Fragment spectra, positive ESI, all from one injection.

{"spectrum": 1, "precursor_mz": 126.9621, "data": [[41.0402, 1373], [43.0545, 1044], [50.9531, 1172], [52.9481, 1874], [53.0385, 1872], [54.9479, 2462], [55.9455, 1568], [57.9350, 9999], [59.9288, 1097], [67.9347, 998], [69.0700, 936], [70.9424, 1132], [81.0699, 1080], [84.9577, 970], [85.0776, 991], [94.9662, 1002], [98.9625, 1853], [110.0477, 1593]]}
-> No confident match or formula.

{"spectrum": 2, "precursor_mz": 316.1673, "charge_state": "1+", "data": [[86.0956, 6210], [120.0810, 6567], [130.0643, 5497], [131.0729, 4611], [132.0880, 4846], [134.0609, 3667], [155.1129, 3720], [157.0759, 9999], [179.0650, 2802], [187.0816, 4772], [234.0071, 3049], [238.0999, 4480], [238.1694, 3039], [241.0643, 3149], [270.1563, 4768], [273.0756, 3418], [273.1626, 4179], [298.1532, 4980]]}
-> Ion C17H22N3O3+, likely [M+H]+ of C17H21N3O3; structure open.
Peaks:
  298.1532: C17H20N3O2+
  238.0999: C16H14O2+•
  157.0759: C10H9N2+
  134.0609: C8H8NO+
  131.0729: C9H9N+•
  130.0643: C9H8N+
  120.0810: C8H10N+
  86.0956: C5H12N+

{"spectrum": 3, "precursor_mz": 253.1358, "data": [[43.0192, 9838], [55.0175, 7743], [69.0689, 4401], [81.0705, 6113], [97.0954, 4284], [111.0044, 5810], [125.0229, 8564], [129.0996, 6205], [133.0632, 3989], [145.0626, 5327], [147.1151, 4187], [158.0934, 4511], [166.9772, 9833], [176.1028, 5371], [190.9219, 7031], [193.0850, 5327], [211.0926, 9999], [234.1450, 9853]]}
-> By mass alone: 81.0705 C6H9+, 69.0689 C5H9+, 55.0175 C3H3O+.

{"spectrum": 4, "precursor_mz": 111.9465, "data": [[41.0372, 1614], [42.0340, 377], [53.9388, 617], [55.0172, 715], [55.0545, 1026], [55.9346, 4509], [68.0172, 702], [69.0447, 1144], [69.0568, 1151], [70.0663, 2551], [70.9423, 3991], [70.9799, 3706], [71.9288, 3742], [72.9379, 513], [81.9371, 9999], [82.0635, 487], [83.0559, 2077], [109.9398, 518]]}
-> Reads as inorganic or metal-containing ion.

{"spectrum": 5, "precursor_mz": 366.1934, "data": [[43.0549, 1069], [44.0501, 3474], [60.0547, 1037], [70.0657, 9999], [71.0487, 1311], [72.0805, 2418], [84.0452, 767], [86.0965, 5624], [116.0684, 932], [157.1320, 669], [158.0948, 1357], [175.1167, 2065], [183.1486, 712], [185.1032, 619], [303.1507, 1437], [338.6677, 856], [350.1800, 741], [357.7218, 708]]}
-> By mass alone: 86.0965 C5H12N+, 84.0452 C4H6NO+, 72.0805 C4H10N+, 70.0657 C4H8N+, 44.0501 C2H6N+, 43.0549 C3H7+. Often a marker: 86.0965 (leucine or isoleucine immonium), 70.0657 (proline immonium); isomers are possible.

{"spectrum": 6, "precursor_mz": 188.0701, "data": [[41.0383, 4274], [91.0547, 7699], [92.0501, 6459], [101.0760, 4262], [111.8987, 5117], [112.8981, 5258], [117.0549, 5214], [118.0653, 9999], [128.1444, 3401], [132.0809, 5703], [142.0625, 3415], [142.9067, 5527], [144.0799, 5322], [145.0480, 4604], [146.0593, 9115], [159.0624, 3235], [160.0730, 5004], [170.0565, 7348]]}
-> Composition C11H10NO2+; not identified further.

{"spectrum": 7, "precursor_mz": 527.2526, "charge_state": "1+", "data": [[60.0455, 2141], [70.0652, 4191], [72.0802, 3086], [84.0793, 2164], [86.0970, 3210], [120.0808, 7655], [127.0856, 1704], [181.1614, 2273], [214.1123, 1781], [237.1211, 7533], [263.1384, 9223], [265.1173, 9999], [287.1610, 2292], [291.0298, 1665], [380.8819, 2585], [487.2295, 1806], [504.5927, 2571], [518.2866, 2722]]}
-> By mass alone: 120.0808 C8H10N+, 86.0970 C5H12N+, 72.0802 C4H10N+, 70.0652 C4H8N+, 60.0455 C2H6NO+. Often a marker: 120.0808 (phenylalanine immonium), 86.0970 (leucine or isoleucine immonium), 70.0652 (proline immonium); isomers are possible.

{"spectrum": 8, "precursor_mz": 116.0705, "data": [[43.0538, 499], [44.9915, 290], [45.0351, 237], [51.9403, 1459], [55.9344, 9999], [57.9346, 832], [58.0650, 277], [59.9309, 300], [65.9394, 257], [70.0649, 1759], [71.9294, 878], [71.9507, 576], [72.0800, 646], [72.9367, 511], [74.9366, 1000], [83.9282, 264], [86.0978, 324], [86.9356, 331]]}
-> Composition C5H10NO2+; not identified further. Much of the strong signal is not assigned to this ion.

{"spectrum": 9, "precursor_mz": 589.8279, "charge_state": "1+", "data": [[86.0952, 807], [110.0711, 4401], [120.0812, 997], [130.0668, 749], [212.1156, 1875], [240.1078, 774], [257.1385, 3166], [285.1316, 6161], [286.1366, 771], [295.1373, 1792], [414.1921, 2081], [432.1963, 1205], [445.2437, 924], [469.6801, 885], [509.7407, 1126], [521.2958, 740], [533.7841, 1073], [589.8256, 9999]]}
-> By mass alone: 120.0812 C8H10N+, 86.0952 C5H12N+. Often a marker: 120.0812 (phenylalanine immonium); isomers are possible.

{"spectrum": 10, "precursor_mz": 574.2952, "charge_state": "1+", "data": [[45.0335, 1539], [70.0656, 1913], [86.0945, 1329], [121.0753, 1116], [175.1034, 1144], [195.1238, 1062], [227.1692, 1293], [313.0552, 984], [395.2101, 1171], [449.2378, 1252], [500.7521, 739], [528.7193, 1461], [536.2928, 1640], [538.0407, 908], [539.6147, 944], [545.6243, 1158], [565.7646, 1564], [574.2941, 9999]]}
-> By mass alone: 70.0656 C4H8N+, 45.0335 C2H5O+. Often a marker: 70.0656 (proline immonium); isomers are possible.

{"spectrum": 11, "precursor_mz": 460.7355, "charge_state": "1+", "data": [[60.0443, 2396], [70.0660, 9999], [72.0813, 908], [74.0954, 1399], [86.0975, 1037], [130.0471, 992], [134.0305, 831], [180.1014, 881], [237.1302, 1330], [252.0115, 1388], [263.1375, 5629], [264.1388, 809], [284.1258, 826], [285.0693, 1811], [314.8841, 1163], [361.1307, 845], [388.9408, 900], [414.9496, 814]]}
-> By mass alone: 86.0975 C5H12N+, 74.0954 C4H12N+, 72.0813 C4H10N+, 70.0660 C4H8N+, 60.0443 C2H6NO+. Often a marker: 70.0660 (proline immonium); isomers are possible.

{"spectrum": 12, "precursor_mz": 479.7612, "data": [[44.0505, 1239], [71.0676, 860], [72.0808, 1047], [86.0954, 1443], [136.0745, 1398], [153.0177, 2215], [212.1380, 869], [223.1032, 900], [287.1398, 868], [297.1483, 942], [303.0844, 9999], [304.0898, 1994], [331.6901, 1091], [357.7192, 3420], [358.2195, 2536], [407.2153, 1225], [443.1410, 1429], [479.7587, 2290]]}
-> By mass alone: 86.0954 C5H12N+, 72.0808 C4H10N+, 44.0505 C2H6N+.

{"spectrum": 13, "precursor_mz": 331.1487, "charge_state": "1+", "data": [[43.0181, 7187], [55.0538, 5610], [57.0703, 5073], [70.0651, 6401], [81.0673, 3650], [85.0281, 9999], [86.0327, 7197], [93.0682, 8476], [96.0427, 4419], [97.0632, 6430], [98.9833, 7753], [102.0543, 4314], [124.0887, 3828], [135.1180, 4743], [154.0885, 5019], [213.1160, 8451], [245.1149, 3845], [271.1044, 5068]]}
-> By mass alone: 102.0543 C4H8NO2+, 85.0281 C4H5O2+, 70.0651 C4H8N+, 57.0703 C4H9+, 55.0538 C4H7+, 43.0181 C2H3O+. Often a marker: 70.0651 (proline immonium); isomers are possible.

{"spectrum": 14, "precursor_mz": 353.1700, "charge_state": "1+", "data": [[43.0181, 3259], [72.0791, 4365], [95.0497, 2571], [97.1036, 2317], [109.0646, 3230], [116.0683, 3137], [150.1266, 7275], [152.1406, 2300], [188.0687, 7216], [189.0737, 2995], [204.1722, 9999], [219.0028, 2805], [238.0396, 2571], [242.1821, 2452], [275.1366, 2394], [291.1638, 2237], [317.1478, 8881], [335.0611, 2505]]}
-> Neutral losses: 2 H2O to 317.1478. By mass alone: 95.0497 C6H7O+, 43.0181 C2H3O+.

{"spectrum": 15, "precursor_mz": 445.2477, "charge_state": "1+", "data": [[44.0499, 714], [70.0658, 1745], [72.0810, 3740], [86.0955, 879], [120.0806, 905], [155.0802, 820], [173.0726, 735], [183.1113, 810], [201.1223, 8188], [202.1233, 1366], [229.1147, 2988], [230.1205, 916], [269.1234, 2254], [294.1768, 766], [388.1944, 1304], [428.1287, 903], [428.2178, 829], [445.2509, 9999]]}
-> By mass alone: 120.0806 C8H10N+, 86.0955 C5H12N+, 72.0810 C4H10N+, 70.0658 C4H8N+, 44.0499 C2H6N+. Often a marker: 70.0658 (proline immonium); isomers are possible.

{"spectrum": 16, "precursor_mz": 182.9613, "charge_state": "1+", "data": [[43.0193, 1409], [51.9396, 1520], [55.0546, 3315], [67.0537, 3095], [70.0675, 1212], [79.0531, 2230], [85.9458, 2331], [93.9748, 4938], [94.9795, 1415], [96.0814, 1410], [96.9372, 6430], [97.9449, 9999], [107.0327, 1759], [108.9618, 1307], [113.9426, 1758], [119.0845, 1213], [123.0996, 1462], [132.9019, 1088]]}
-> Neutral losses: C2H2O3 to 108.9618.

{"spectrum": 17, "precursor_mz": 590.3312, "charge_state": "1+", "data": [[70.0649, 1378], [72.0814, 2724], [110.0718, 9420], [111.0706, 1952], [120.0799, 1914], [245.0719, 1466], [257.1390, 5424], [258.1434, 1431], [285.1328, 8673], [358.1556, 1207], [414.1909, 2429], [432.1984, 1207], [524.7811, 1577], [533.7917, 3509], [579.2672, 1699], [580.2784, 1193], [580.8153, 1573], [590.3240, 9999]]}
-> Ion formula probably C28H44N7O7+.
Peaks:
  590.3240: precursor
  245.0719: C16H9N2O+
  120.0799: C8H10N+
  110.0718: C5H8N3+
  72.0814: C4H10N+
  70.0649: C4H8N+

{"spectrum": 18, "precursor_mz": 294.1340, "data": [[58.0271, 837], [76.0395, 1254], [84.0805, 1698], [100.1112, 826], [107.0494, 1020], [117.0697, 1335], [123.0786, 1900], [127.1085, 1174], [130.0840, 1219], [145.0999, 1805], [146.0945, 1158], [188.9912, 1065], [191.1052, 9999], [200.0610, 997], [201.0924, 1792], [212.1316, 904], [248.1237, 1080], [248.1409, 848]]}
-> Ion C15H20NO5+, likely [M+H]+ of C15H19NO5; structure open.
Peaks:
  191.1052: C12H15O2+
  145.0999: C11H13+
  117.0697: C9H9+
  107.0494: C7H7O+
  100.1112: C6H14N+
  84.0805: C5H10N+
  76.0395: C2H6NO2+

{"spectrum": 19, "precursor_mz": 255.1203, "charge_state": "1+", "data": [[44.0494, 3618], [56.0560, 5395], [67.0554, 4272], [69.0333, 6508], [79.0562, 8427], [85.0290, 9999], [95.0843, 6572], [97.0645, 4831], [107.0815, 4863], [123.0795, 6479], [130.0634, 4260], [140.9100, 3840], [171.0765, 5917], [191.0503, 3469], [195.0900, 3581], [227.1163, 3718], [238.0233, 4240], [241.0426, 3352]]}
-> By mass alone: 85.0290 C4H5O2+, 44.0494 C2H6N+.

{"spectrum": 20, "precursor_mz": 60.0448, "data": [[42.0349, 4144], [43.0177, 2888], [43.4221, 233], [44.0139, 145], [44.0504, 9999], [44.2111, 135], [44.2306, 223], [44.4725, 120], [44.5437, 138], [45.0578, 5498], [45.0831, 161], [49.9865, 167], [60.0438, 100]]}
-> Composition C2H6NO+; not identified further.

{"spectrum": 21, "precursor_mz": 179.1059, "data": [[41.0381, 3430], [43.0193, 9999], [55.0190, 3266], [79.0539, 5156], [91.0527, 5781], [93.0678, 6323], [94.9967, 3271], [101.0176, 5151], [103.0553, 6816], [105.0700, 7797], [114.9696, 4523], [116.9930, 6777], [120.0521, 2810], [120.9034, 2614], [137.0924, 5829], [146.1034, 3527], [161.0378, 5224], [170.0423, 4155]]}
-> Composition C11H15O2+; not identified further. Much of the strong signal is not assigned to this ion.

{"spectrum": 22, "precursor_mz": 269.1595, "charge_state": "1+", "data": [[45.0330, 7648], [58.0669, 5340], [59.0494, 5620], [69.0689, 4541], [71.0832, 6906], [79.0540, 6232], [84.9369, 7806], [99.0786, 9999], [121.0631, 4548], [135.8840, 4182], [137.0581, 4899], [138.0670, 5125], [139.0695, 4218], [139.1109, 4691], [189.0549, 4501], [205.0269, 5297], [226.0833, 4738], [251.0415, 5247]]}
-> By mass alone: 69.0689 C5H9+, 59.0494 C3H7O+, 45.0330 C2H5O+.

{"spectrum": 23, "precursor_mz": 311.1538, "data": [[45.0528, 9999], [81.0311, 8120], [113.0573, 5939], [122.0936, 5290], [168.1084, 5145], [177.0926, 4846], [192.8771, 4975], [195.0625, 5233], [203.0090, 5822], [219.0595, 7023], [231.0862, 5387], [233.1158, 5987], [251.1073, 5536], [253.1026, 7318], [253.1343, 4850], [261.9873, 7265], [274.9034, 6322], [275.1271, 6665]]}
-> Unassigned.

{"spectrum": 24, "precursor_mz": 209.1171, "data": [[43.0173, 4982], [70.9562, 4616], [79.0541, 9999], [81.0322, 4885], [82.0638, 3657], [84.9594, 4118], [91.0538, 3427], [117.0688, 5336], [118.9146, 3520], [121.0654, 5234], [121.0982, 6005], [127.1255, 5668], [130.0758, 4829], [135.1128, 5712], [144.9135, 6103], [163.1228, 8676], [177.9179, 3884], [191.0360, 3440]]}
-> Composition C12H17O3+; not identified further. Much of the strong signal is not assigned to this ion.

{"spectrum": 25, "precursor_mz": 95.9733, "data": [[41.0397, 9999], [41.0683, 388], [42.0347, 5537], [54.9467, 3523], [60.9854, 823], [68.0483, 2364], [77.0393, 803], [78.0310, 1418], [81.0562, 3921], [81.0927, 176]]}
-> Not annotated.

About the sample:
Sample origin: Homo sapiens
MS platform: 6545 Q-TOF LC/MS
Study: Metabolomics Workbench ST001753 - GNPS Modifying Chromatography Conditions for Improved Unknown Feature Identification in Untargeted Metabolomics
